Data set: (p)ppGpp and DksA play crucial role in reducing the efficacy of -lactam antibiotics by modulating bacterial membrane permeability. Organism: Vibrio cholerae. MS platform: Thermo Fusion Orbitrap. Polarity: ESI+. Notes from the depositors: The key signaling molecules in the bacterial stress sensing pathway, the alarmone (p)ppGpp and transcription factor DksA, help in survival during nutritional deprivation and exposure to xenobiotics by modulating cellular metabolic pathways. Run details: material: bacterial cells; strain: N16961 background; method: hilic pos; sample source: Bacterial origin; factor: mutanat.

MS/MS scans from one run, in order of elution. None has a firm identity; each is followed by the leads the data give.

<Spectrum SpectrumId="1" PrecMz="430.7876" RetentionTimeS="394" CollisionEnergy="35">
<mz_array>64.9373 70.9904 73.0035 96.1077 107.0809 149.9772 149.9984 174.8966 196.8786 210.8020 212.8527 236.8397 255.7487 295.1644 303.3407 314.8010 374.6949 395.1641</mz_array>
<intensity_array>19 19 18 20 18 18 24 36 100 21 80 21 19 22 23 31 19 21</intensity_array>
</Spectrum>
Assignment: Reads as inorganic or metal-containing ion. Estimated probability 0.65.

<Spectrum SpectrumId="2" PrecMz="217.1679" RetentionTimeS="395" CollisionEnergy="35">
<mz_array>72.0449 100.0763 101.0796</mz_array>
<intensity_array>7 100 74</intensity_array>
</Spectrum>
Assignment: No formula scored well. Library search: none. The spectrum may be mixed.

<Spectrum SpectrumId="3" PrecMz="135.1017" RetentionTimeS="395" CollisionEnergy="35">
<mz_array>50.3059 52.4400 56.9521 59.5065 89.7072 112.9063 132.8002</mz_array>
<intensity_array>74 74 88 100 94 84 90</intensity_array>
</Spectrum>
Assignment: Ion formula C6H15O3+; adduct and structure open. This scan alone may not settle the call. Some main peaks are unassigned, so the spectrum may be mixed.

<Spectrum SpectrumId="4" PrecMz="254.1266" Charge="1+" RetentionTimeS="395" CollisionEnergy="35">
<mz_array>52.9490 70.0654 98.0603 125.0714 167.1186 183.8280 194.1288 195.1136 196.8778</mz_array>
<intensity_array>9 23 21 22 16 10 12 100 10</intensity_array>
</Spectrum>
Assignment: [M+K]+ of C10H21N3O2; best candidate, uncertain: N-[3-(3-acetamidopropylamino)propyl]acetamide, CC(=O)NCCCNCCCNC(C)=O. Another ion of the same compound would help confirm this. Estimated probability 0.60.

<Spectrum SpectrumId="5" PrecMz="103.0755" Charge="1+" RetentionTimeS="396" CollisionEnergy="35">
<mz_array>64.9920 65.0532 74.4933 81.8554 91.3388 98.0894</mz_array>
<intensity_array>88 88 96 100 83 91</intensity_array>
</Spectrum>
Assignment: Ion formula C5H11O2+; adduct and structure open. Possibly formed in the source. Some main peaks are unassigned, so the spectrum may be mixed.

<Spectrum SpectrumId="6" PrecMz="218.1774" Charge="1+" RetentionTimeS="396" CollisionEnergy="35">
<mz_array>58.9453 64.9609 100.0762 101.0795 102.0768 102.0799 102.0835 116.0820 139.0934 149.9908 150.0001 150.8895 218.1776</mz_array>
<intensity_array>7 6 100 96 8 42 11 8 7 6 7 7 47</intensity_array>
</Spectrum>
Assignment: Ion formula C10H22N3O2+; adduct and structure open. The selected precursor is its M+2 isotope peak. Estimated probability 0.96.

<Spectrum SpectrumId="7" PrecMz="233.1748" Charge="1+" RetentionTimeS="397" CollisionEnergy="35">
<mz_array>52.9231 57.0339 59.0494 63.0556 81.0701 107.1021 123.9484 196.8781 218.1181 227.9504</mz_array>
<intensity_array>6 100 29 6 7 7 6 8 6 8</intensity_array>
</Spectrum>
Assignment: Ion formula C12H25O4+; adduct and structure open. This scan alone may not settle the call. Estimated probability 0.97.

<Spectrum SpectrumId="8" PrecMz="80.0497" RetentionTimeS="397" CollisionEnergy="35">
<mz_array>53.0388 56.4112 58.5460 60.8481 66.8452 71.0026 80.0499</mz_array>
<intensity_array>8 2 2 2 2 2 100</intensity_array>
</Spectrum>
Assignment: Precursor loses HCN to 53.0388. Ion formula C5H6N+; adduct and structure open.

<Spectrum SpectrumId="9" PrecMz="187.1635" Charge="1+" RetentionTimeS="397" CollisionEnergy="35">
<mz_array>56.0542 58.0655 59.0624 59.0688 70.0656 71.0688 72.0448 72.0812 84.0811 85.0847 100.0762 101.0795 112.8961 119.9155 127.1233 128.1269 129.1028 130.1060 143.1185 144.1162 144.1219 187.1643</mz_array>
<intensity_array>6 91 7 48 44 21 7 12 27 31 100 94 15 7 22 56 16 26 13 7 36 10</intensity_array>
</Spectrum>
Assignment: Ion formula C9H20N3O+; adduct and structure open. The selected precursor is its M+1 isotope peak.

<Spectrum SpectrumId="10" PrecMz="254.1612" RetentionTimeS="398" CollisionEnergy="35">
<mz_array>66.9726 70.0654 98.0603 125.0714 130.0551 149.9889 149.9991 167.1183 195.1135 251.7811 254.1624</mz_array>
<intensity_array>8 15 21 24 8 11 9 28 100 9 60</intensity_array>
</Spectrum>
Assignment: [M+H]+ of C11H19N5O2; a weak lead is Verpacamide A, NC(N)=NCCCC1NC(=O)C2CCCN2C1=O or something close to it. Likely class: Carboxylic acids and derivatives. Estimated probability 0.65. The spectrum may be mixed.
Structure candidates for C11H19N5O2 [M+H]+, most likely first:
  65% Verpacamide A, NC(N)=NCCCC1NC(=O)C2CCCN2C1=O
  35% other

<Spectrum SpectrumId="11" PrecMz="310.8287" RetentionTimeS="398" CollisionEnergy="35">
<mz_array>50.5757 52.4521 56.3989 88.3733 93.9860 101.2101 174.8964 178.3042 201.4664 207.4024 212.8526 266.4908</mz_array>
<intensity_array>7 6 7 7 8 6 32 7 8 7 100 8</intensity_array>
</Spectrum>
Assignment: Reads as inorganic or metal-containing ion. This scan alone may not settle the call. Estimated probability 0.78.

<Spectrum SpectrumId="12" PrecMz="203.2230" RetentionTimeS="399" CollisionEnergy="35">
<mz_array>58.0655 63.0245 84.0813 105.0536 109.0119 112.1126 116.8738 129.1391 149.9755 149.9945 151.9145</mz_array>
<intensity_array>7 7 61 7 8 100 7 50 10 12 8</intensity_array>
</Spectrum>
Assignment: Ion formula probably C10H27N4+. This spectrum alone may not be enough to confirm it. Some main peaks are unassigned, so the spectrum may be mixed.

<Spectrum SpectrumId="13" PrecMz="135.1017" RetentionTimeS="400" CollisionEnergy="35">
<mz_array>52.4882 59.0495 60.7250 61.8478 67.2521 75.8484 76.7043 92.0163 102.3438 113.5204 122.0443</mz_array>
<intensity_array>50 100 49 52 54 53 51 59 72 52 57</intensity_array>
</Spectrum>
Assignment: C6H15O3+; most likely C6H14O3 as [M+H]+. No structure assigned. Some main peaks are unassigned, so the spectrum may be mixed.

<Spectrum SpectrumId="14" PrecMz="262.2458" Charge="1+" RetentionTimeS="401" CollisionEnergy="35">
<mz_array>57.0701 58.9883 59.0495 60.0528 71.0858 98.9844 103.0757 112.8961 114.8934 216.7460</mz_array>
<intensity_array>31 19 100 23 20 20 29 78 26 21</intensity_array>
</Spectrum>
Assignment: Ion formula C15H33O3+; adduct and structure open. The selected precursor is its M+1 isotope peak.

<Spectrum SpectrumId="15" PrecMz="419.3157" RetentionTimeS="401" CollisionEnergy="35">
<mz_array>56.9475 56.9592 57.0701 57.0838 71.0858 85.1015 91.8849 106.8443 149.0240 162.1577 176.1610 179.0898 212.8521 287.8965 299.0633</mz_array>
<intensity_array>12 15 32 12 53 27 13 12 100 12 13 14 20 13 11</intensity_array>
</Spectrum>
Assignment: [M+H]+ of C26H42O4; a weak lead is Maxacalcitol, C=C1C(=CC=C2CCCC3(C)C2CCC3C(C)OCCC(C)(C)O)CC(O)CC1O or something close to it. Likely class: Benzene and substituted derivatives. This scan alone may not settle the call. Estimated probability 0.59.
Structure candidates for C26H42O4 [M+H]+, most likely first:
  35% Maxacalcitol, C=C1C(=CC=C2CCCC3(C)C2CCC3C(C)OCCC(C)(C)O)CC(O)CC1O
  7% Diisononyl phthalate, CC(C)CCCCCCOC(=O)c1ccccc1C(=O)OCCCCCCC(C)C
  5% Octyl decyl phthalate, CCCCCCCCCCOC(=O)c1ccccc1C(=O)OCCCCCCCC
  3% Dinonyl phthalate, CCCCCCCCCOC(=O)c1ccccc1C(=O)OCCCCCCCCC
  50% other

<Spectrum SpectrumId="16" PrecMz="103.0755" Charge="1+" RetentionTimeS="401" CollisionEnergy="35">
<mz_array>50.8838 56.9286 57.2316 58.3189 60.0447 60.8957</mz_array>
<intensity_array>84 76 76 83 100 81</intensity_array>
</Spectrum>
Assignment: Ion formula C5H11O2+; adduct and structure open. Possibly formed in the source. Some main peaks are unassigned, so the spectrum may be mixed.

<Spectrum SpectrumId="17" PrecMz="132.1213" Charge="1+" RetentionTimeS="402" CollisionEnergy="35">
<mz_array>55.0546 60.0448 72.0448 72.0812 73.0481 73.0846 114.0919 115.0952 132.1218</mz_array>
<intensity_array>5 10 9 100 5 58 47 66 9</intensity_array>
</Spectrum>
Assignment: Precursor loses NH3 to 115.0952. C6H14N2O, seen as [M+H]+; assigned to N-acetylputrescine, CC(=O)NCCCCN. Likely class: Carboximidic acids and derivatives. The selected precursor is its M+1 isotope peak. Estimated probability 0.93.

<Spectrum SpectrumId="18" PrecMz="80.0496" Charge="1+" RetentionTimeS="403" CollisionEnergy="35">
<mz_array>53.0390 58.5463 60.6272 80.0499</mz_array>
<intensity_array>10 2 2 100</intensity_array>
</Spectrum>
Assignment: Precursor loses HCN to 53.0390. Ion formula C5H6N+; adduct and structure open. This scan alone may not settle the call. Estimated probability 0.98.

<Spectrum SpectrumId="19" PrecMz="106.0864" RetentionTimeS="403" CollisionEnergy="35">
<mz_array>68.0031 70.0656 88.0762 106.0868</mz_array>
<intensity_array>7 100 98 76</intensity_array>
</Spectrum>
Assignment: Precursor loses H2O to 88.0762, 2 H2O to 70.0656. C4H12NO2+; most likely C4H11NO2 as [M+H]+. No structure assigned. Estimated probability 0.89.
Structure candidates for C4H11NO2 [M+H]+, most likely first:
  37% Diethanolamine, OCCNCCO
  13% 1-[hydroxy(methyl)amino]propan-2-ol, CC(O)CN(C)O
  6% 1-(methylamino)propane-2,2-diol, CNCC(C)(O)O
  44% other

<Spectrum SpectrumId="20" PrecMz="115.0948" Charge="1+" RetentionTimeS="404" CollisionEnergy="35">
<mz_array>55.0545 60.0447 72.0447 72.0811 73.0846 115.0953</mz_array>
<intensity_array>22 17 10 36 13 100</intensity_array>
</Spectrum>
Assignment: C6H12NO+; most likely C6H11NO as [M+H]+. No structure assigned. The selected precursor is its M+1 isotope peak. Estimated probability 0.80.

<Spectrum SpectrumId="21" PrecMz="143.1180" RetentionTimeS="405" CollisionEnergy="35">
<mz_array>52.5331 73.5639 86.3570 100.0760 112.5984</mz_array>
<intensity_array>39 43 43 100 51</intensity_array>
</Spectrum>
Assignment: Ion formula C7H15N2O+; adduct and structure open. Possibly formed in the source. Some main peaks are unassigned, so the spectrum may be mixed.

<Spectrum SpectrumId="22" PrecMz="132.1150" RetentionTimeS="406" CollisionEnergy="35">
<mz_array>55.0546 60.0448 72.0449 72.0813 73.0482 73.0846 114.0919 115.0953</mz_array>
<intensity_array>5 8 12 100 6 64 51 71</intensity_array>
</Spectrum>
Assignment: No formula scored well. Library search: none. The spectrum may be mixed.
